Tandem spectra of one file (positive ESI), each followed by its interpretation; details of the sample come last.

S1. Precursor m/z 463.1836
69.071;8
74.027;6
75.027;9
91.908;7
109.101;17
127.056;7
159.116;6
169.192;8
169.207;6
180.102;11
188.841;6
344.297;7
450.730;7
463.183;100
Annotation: Ion formula probably C24H28N2NaO6+. A better scan would help confirm this. Observed at 228 s.

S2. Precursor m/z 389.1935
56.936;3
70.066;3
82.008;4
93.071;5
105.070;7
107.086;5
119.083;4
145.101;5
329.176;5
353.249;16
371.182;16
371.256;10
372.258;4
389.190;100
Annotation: Fragments with one fitting formula: 107.086 C8H11+, 105.070 C8H9+, 70.066 C4H8N+. No formula scored well. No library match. Observed at 214 s.

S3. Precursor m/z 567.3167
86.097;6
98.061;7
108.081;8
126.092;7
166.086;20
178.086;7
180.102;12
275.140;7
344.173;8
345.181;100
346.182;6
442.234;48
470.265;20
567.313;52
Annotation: Fragments with one fitting formula: 126.092 C7H12NO+, 108.081 C7H10N+, 86.097 C5H12N+. No formula scored well. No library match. Observed at 213 s.

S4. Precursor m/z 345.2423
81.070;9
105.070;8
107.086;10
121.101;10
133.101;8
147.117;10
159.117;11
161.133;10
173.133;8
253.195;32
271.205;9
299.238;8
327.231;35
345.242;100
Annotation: Composition C22H33O3+; not identified further. Confidence 1.00. Observed at 213 s.
Annotated peaks: 345.242 C22H33O3+ (precursor); 299.238 C21H31O+ loss of CH2O2; 253.195 C19H25+ loss of C3H8O3; 173.133 C13H17+ loss of C9H16O3; 161.133 C12H17+ loss of C10H16O3; 159.117 C12H15+ loss of C10H18O3; 147.117 C11H15+ loss of C11H18O3; 133.101 C10H13+; 121.101 C9H13+; 107.086 C8H11+; 105.070 C8H9+; 81.070 C6H9+
Candidates, with the chance of each: Dinorhyocholic acid, CC(C(=O)O)C1CCC2C3C(O)C(O)C4CC(O)CCC4(C)C3CCC12C as [M+H-2H2O]+, p=0.17; CC1C(=O)OC2CC3C4CCC5CC6OC6CC5(C)C4CCC3(C)C21 as [M+H]+, p=0.09; CC1C(=O)OC2CC3C4CCC5CC(O)C(O)CC5(C)C4CCC3(C)C21 as [M+H-H2O]+, p=0.07; CC(C(=O)O)C1CCC2C3CC(=O)C45CC4CCC5(C)C3CCC12C as [M+H]+, p=0.04; CC1C(=O)OC2CC3C4CCC5CC(=O)CCC5(C)C4CCC3(C)C21 as [M+H]+, p=0.04; other, p=0.59

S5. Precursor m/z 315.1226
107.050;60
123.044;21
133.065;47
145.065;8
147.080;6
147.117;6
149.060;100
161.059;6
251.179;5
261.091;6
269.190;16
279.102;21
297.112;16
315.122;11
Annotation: Ion C18H19O5+, likely [M+H]+ of C18H18O5; structure open. Likely class: Furanoid lignans. Confidence 0.96. Observed at 212 s.
Annotated peaks: 315.122 C18H19O5+ (precursor); 297.112 C18H17O4+ loss of H2O; 279.102 C18H15O3+ loss of 2 H2O; 261.091 C18H13O2+ loss of 3 H2O; 161.059 C10H9O2+ loss of C8H10O3; 149.060 C9H9O2+ loss of C9H10O3; 147.117 C11H15+ loss of C7H4O5; 147.080 C10H11O+ loss of C8H8O4; 145.065 C10H9O+ loss of C8H10O4; 133.065 C9H9O+ loss of C9H10O4; 123.044 C7H7O2+ loss of C11H12O3; 107.050 C7H7O+
Candidates for C18H18O5 [M+H]+, with the chance of each: 4-Hydroxyenterolactone, O=C1OCC(Cc2cccc(O)c2)C1Cc1ccc(O)c(O)c1, p=0.23; 4'-Hydroxyenterolactone, O=C1OCC(Cc2ccc(O)c(O)c2)C1Cc1cccc(O)c1, p=0.20; 5-Hydroxyenterolactone, O=C1OCC(Cc2cccc(O)c2)C1Cc1cc(O)cc(O)c1, p=0.06; 2'-Hydroxyenterolactone, O=C1OCC(Cc2cccc(O)c2O)C1Cc1cccc(O)c1, p=0.05; other, p=0.46

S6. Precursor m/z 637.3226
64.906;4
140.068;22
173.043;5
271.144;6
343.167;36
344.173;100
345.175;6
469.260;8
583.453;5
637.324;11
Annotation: Ion formula probably C34H45N4O8+. Another ion of the same compound would help confirm this. Observed at 213 s.

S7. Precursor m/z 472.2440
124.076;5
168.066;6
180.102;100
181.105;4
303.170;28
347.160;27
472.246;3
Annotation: Fragments with one fitting formula: 168.066 C8H10NO3+. Formula candidates: C25H34N3O6+, score 0.49. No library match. Observed at 226 s.

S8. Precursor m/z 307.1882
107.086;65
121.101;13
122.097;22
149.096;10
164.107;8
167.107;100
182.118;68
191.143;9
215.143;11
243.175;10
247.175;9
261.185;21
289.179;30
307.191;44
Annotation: Ion formula probably C18H27O4+. Confidence 0.80. Observed at 224 s.
Annotated peaks: 307.191 C18H27O4+ (precursor); 261.185 C17H25O2+ loss of CH2O2; 243.175 C17H23O+ loss of CH2O2 + H2O; 215.143 C15H19O+ loss of C3H8O3; 191.143 C13H19O+ loss of C5H8O3; 167.107 C10H15O2+ loss of C8H12O2; 149.096 C10H13O+ loss of C8H14O3; 121.101 C9H13+ loss of C9H14O4; 107.086 C8H11+

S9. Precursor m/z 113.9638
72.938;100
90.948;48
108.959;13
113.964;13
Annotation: Probably not a sample metabolite as such: iron adduct ion, FeC2H4NO+. Confidence 0.97. Observed at 219 s.

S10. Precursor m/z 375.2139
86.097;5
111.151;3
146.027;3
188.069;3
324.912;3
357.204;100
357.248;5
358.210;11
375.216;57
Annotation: Tentatively Prostaglandin E2, CCCCCC(O)C=CC1C(O)CC(=O)C1CC=CCCCC(=O)O or a related isomer (C20H32O5, [M+Na]+). Confidence 0.59. Observed at 213 s.
Annotated peaks: 375.216 C20H32NaO5+ (precursor); 357.204 C20H30NaO4+ loss of H2O
Candidates for C20H32O5 [M+Na]+, with the chance of each: Prostaglandin E2, CCCCCC(O)C=CC1C(O)CC(=O)C1CC=CCCCC(=O)O, p=0.42; PGI2, CCCCCC(O)C=CC1C(O)CC2OC(=CCCCC(=O)O)CC21, p=0.28; Prostaglandin H2, CCCCCC(O)C=CC1C2CC(OO2)C1CC=CCCCC(=O)O, p=0.10; other, p=0.20

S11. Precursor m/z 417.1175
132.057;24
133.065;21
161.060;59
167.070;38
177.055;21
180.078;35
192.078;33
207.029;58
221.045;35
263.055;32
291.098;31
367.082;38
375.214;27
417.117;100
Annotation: Tentatively Cleomiscosin C, COc1cc(C2Oc3c(OC)cc4ccc(=O)oc4c3OC2CO)cc(OC)c1O or a related isomer (C21H20O9, [M+H]+). Confidence 0.51. Observed at 227 s.
Annotated peaks: 417.117 C21H21O9+ (precursor); 367.082 C20H15O7+ loss of CH6O2; 263.055 C13H11O6+ loss of C8H10O3; 221.045 C11H9O5+ loss of C10H12O4; 207.029 C10H7O5+; 192.078 C11H12O3+•; 180.078 C10H12O3+•; 177.055 C10H9O3+; 167.070 C9H11O3+; 161.060 C10H9O2+; 133.065 C9H9O+; 132.057 C9H8O+•
Candidates for C21H20O9 [M+H]+, with the chance of each: Cleomiscosin C, COc1cc(C2Oc3c(OC)cc4ccc(=O)oc4c3OC2CO)cc(OC)c1O, p=0.36; Clemiscosin D, COc1cc(C2Oc3c(c(OC)cc4ccc(=O)oc34)OC2CO)cc(OC)c1O, p=0.15; Aleuritin, COc1cc(C2Oc3c(OC)cc4oc(=O)ccc4c3OC2CO)cc(OC)c1O, p=0.13; COc1cc2ccc(=O)oc2c2c1OC(CO)C(c1ccc(O)c(OC)c1OC)O2, p=0.04; other, p=0.32

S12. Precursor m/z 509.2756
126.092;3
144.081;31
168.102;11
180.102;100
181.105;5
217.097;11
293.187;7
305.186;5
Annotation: Ion formula probably C28H37N4O5+. Another ion of the same compound would help confirm this. Confidence 0.53. Observed at 231 s.
Annotated peaks: 305.186 C17H25N2O3+; 293.187 C16H25N2O3+; 217.097 C12H13N2O2+; 180.102 C10H14NO2+; 168.102 C9H14NO2+; 144.081 C10H10N+

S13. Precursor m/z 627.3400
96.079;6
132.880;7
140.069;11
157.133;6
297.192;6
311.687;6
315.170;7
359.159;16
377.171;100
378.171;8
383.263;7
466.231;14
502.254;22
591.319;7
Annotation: Ion formula probably C33H47N4O8+. Confidence 0.63. Observed at 224 s.
Annotated peaks: 591.319 C33H43N4O6+ loss of 2 H2O; 466.231 C23H34N2O8+•; 377.171 C19H25N2O6+; 359.159 C16H25NO8+•; 297.192 C13H29O7+; 157.133 C8H17N2O+

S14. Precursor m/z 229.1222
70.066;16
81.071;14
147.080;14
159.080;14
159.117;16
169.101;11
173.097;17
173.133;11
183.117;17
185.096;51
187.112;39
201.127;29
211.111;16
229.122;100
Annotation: Losses from the precursor: CO to 201.127, C2H2O to 187.112, CH2O2 to 183.117, C2H4O2 to 169.101. Fragments with one fitting formula: 173.133 C13H17+, 169.101 C13H13+, 159.117 C12H15+, 159.080 C11H11O+, 81.071 C6H9+, 70.066 C4H8N+. No formula scored well. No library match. Observed at 237 s.

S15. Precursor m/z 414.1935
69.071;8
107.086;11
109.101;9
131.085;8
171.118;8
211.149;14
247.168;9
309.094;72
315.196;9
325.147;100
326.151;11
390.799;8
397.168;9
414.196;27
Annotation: Fragments with one fitting formula: 171.118 C13H15+, 131.085 C10H11+, 109.101 C8H13+, 107.086 C8H11+. No formula scored well. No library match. Observed at 211 s.

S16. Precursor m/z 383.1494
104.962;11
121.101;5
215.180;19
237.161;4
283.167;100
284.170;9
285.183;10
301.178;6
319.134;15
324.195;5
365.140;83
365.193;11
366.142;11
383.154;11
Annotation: Ion formula probably C17H28NaO6S+. Confidence 0.64. Observed at 216 s.
Annotated peaks: 383.154 C17H28NaO6S+ (precursor); 365.140 C17H26NaO5S+ loss of H2O; 319.134 C16H24NaO3S+ loss of CH2O2 + H2O; 301.178 C17H26NaO3+ loss of H2O3S; 285.183 C17H26NaO2+ loss of H2O4S; 215.180 C16H23+ loss of CH5NaO6S; 121.101 C9H13+; 104.962 H2NaO3S+

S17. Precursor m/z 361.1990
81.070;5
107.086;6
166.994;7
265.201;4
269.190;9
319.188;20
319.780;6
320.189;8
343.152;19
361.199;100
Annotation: Ion formula probably C19H30NaO5+. A better scan would help confirm this. Observed at 225 s.

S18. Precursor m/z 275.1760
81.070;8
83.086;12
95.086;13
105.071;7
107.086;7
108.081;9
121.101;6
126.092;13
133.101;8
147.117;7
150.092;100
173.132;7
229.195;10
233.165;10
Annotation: Fragments with one fitting formula: 150.092 C9H12NO+, 147.117 C11H15+, 133.101 C10H13+, 126.092 C7H12NO+, 121.101 C9H13+, 108.081 C7H10N+, 107.086 C8H11+, 105.071 C8H9+, 95.086 C7H11+, 83.086 C6H11+, 81.070 C6H9+. Formula candidates: C16H23N2O2+, score 0.17. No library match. Observed at 219 s.

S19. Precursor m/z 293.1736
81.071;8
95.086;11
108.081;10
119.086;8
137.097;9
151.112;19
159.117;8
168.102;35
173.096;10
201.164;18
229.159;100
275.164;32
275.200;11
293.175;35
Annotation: Ion formula probably C17H25O4+. Confidence 0.80. Observed at 223 s.
Annotated peaks: 293.175 C17H25O4+ (precursor); 275.164 C17H23O3+ loss of H2O; 229.159 C16H21O+ loss of CH2O2 + H2O; 201.164 C15H21+ loss of C2H4O4; 173.096 C12H13O+ loss of C5H12O3; 159.117 C12H15+ loss of C5H10O4; 151.112 C10H15O+ loss of C7H10O3; 137.097 C9H13O+ loss of C8H12O3; 119.086 C9H11+ loss of C8H14O4; 95.086 C7H11+ loss of C10H14O4; 81.071 C6H9+

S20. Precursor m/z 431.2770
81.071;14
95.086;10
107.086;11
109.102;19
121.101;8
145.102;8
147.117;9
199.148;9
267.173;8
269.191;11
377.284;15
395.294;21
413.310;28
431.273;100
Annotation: Fragments with one fitting formula: 147.117 C11H15+, 145.102 C11H13+, 121.101 C9H13+, 109.102 C8H13+, 107.086 C8H11+, 95.086 C7H11+, 81.071 C6H9+. No formula scored well. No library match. Observed at 228 s.

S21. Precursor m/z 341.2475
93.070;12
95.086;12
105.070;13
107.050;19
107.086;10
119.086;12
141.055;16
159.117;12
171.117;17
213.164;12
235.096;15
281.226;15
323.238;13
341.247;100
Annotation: Tentatively Nor-3k, 7a-COOH, CC(CC(=O)O)C1CCC2C3C(O)CC4CC(=O)CCC4(C)C3CCC12C or a related isomer (C23H36O4, [M+H-2H2O]+). Likely class: Steroids and steroid derivatives. Confidence 0.53. Observed at 234 s.
Annotated peaks: 341.247 C23H33O2+ (precursor); 323.238 C23H31O+ loss of H2O; 281.226 C21H29+ loss of C2H4O2; 213.164 C16H21+ loss of C7H12O2; 171.117 C13H15+ loss of C10H18O2; 159.117 C12H15+ loss of C11H18O2; 119.086 C9H11+; 107.086 C8H11+; 107.050 C7H7O+; 105.070 C8H9+; 95.086 C7H11+; 93.070 C7H9+
Candidates for C23H36O4 [M+H-2H2O]+, with the chance of each: Nor-3k, 7a-COOH, CC(CC(=O)O)C1CCC2C3C(O)CC4CC(=O)CCC4(C)C3CCC12C, p=0.39; CC(CC(=O)O)C1CCC2C3C=CC4CC(O)CCC4(C)C3CC(O)C12C, p=0.08; CC(CC(=O)O)C1CCC2C3CC(O)C4CC(=O)CCC4(C)C3CCC12C, p=0.05; other, p=0.48

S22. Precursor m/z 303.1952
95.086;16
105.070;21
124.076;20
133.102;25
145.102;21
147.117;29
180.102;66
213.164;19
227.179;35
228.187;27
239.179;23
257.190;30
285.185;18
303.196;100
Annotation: Composition C19H27O3+; not identified further. Confidence 1.00. Observed at 210 s.
Annotated peaks: 303.196 C19H27O3+ (precursor); 285.185 C19H25O2+ loss of H2O; 257.190 C18H25O+ loss of CH2O2; 239.179 C18H23+ loss of CH2O2 + H2O; 228.187 C17H24+•; 213.164 C16H21+ loss of C3H6O3; 147.117 C11H15+ loss of C8H12O3; 145.102 C11H13+ loss of C8H14O3; 133.102 C10H13+ loss of C9H14O3; 105.070 C8H9+ loss of C11H18O3; 95.086 C7H11+

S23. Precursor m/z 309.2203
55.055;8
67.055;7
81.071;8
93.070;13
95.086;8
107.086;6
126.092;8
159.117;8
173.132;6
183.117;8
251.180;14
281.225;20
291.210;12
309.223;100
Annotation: Losses from the precursor: H2O to 291.210. Fragments with one fitting formula: 173.132 C13H17+, 159.117 C12H15+, 107.086 C8H11+, 95.086 C7H11+, 93.070 C7H9+, 81.071 C6H9+, 67.055 C5H7+. No formula scored well. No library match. Observed at 238 s.

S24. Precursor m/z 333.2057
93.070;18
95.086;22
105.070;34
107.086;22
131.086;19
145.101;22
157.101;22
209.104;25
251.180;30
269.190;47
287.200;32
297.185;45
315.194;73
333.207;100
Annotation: Ion C20H29O4+, likely [M+H]+ of C20H28O4; structure open. Confidence 0.73. Observed at 225 s.
Annotated peaks: 333.207 C20H29O4+ (precursor); 297.185 C20H25O2+ loss of 2 H2O; 269.190 C19H25O+ loss of CH2O2 + H2O; 251.180 C19H23+ loss of CH6O4; 157.101 C12H13+ loss of C8H16O4; 145.101 C11H13+ loss of C9H16O4; 131.086 C10H11+; 107.086 C8H11+; 105.070 C8H9+; 95.086 C7H11+; 93.070 C7H9+

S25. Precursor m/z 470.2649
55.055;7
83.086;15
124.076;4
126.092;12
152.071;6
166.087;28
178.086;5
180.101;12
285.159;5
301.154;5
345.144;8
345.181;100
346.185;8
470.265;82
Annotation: Ion formula probably C26H36N3O5+. May be an in-source fragment. Confidence 0.89. Observed at 218 s.
Annotated peaks: 470.265 C26H36N3O5+ (precursor); 345.181 C19H25N2O4+ loss of C7H11NO; 178.086 C10H12NO2+; 166.087 C9H12NO2+; 152.071 C8H10NO2+; 126.092 C7H12NO+; 124.076 C7H10NO+; 83.086 C6H11+; 55.055 C4H7+

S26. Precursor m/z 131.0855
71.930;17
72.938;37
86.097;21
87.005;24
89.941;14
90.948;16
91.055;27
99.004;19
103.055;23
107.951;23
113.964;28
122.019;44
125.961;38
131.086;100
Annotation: Losses from the precursor: C2H4 to 103.055. Fragments with one fitting formula: 103.055 C8H7+, 91.055 C7H7+. No formula scored well. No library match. Observed at 230 s.

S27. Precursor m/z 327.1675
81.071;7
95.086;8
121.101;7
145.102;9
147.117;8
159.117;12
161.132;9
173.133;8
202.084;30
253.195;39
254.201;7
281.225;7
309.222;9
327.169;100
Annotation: Ion formula probably C17H24N2NaO3+. A better scan would help confirm this. Confidence 0.79. Observed at 236 s.
Annotated peaks: 327.169 C17H24N2NaO3+ (precursor); 202.084 C10H13NNaO2+ loss of C7H11NO; 173.133 C13H17+ loss of C4H7N2NaO3; 161.132 C12H17+ loss of C5H7N2NaO3; 159.117 C12H15+ loss of C5H9N2NaO3; 147.117 C11H15+ loss of C6H9N2NaO3; 145.102 C11H13+ loss of C6H11N2NaO3; 121.101 C9H13+; 95.086 C7H11+; 81.071 C6H9+

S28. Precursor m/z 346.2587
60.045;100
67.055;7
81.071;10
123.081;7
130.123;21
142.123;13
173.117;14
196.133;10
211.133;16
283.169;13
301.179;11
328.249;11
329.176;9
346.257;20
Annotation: Ion formula probably C18H36NO5+. This spectrum alone may not be enough to confirm it. Confidence 0.57. Observed at 219 s.
Annotated peaks: 346.257 C18H36NO5+ (precursor); 328.249 C18H34NO4+ loss of H2O; 123.081 C8H11O+; 81.071 C6H9+; 67.055 C5H7+

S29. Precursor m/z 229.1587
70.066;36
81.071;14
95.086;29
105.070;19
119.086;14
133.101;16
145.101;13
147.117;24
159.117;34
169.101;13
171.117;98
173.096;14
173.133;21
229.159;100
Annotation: Losses from the precursor: C4H8 to 173.096. Fragments with one fitting formula: 173.133 C13H17+, 171.117 C13H15+, 169.101 C13H13+, 159.117 C12H15+, 147.117 C11H15+, 145.101 C11H13+, 133.101 C10H13+, 119.086 C9H11+, 105.070 C8H9+, 95.086 C7H11+, 81.071 C6H9+. No formula scored well. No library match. Observed at 225 s.

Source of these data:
Source: Rattus norvegicus
Mass spectrometer: Q Exactive
Preparation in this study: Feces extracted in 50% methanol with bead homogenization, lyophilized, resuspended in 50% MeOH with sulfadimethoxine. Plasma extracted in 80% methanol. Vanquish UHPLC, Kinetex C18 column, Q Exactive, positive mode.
Strain: Sprague Dawley
Method: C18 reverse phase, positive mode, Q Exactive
Material: feces
Time: time point 2
Extract: methanol-water methanol-water (1:1)
Latitude and longitude as deposited: 42.06 N, 87.67 W
Treatment: control diet
Study: ONR Primary - Stool and Plasma
